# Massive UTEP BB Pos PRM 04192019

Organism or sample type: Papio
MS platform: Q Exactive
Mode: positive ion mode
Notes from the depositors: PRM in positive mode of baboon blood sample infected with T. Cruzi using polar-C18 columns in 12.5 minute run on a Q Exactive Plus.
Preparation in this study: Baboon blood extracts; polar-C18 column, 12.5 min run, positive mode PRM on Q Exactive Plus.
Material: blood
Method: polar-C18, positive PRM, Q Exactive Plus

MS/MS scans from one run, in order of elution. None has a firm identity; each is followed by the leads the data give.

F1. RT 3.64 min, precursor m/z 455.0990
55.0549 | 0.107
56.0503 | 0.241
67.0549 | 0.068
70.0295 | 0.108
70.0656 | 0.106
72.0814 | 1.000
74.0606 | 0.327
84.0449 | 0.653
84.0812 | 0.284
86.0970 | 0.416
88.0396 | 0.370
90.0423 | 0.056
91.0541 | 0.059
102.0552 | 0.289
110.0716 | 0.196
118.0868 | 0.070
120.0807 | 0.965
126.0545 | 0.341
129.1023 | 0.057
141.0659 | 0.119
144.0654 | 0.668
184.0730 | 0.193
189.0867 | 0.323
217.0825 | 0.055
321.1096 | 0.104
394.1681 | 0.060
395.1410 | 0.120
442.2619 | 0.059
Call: Fragments with one fitting formula: 118.0868 C5H12NO2+, 102.0552 C4H8NO2+, 88.0396 C3H6NO2+, 86.0970 C5H12N+, 84.0812 C5H10N+, 84.0449 C4H6NO+, 74.0606 C3H8NO+, 72.0814 C4H10N+, 70.0656 C4H8N+, 70.0295 C3H4NO+, 67.0549 C5H7+, 56.0503 C3H6N+, 55.0549 C4H7+. Formula: undetermined. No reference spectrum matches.

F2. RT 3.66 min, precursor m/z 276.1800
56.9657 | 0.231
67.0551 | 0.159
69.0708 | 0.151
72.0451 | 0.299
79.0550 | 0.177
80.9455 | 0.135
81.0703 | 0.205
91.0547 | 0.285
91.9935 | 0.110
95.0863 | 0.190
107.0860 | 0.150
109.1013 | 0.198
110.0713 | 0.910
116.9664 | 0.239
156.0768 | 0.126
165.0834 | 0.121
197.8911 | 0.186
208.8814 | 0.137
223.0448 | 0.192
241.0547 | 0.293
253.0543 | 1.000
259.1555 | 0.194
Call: Best ion formula, uncertain: C13H26NO5+. The call may need more than this one scan.

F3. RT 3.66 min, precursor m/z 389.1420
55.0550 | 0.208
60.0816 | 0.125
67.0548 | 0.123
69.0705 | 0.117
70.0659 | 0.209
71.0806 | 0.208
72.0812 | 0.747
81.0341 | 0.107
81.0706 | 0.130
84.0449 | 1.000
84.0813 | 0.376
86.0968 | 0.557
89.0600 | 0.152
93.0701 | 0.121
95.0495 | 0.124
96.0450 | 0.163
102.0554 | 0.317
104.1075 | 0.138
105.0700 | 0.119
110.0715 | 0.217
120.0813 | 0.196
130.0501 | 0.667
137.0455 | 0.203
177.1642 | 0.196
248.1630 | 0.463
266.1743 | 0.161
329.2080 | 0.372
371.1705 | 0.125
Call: Fragments with one fitting formula: 130.0501 C5H8NO3+, 120.0813 C8H10N+, 105.0700 C8H9+, 104.1075 C5H14NO+, 102.0554 C4H8NO2+, 93.0701 C7H9+, 89.0600 C4H9O2+, 86.0968 C5H12N+, 84.0813 C5H10N+, 84.0449 C4H6NO+, 81.0706 C6H9+, 72.0812 C4H10N+, 70.0659 C4H8N+, 69.0705 C5H9+, 67.0548 C5H7+, 60.0816 C3H10N+, 55.0550 C4H7+. Formula: undetermined. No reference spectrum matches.

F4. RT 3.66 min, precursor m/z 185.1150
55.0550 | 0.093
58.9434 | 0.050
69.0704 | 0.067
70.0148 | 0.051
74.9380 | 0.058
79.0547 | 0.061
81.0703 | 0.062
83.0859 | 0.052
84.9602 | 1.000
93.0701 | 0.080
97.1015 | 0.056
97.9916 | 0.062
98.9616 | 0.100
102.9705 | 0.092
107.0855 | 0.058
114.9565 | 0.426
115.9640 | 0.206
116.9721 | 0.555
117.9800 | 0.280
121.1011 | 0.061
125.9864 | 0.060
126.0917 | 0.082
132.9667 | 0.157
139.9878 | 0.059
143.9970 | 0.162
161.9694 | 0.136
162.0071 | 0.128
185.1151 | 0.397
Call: Likely inorganic or metal-containing ion. A better scan would help confirm this. Confidence 0.78.

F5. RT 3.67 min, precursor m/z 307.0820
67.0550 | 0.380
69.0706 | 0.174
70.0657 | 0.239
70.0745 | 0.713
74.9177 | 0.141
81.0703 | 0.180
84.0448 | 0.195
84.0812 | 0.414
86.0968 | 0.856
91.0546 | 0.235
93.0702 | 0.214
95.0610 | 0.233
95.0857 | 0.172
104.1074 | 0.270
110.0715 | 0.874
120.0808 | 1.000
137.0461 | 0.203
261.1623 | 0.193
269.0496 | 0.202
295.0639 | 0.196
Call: Best ion formula, uncertain: C16H11N4O3+. The call may need more than this one scan.

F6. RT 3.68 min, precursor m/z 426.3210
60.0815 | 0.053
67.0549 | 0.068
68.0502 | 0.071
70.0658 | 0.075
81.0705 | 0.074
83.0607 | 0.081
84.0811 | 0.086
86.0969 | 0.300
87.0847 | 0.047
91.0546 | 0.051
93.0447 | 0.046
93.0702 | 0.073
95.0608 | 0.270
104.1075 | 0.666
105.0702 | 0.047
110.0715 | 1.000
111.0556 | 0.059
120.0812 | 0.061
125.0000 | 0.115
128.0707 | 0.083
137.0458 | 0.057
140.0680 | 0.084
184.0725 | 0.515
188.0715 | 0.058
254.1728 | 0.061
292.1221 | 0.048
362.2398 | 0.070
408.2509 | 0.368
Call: Fragments with one fitting formula: 120.0812 C8H10N+, 111.0556 C5H7N2O+, 104.1075 C5H14NO+, 95.0608 C5H7N2+, 93.0702 C7H9+, 91.0546 C7H7+, 86.0969 C5H12N+, 84.0811 C5H10N+, 83.0607 C4H7N2+, 81.0705 C6H9+, 70.0658 C4H8N+, 68.0502 C4H6N+, 67.0549 C5H7+, 60.0815 C3H10N+. Formula: undetermined. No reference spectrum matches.

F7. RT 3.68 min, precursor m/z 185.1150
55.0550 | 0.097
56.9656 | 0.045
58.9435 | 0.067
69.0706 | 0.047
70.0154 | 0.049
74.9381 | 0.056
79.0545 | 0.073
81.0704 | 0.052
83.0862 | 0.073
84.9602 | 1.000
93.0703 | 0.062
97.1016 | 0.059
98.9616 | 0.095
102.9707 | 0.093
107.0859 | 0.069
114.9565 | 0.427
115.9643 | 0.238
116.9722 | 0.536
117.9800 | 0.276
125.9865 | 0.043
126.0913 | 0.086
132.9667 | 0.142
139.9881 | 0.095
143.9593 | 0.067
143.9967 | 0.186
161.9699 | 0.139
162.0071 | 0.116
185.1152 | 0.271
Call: Likely inorganic or metal-containing ion. A better scan would help confirm this. Confidence 0.78.

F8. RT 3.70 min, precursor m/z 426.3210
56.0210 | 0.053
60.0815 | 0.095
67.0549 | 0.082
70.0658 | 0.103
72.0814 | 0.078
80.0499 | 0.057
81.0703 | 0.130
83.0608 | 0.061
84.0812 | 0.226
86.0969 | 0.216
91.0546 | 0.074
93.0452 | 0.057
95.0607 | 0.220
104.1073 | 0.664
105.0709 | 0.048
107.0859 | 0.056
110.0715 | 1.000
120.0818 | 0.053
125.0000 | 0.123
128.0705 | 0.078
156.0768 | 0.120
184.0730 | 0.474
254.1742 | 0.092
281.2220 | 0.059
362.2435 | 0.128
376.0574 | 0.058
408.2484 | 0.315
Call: Fragments with one fitting formula: 120.0818 C8H10N+, 107.0859 C8H11+, 104.1073 C5H14NO+, 95.0607 C5H7N2+, 91.0546 C7H7+, 86.0969 C5H12N+, 84.0812 C5H10N+, 83.0608 C4H7N2+, 81.0703 C6H9+, 80.0499 C5H6N+, 72.0814 C4H10N+, 70.0658 C4H8N+, 67.0549 C5H7+, 60.0815 C3H10N+. Formula: undetermined. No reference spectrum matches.
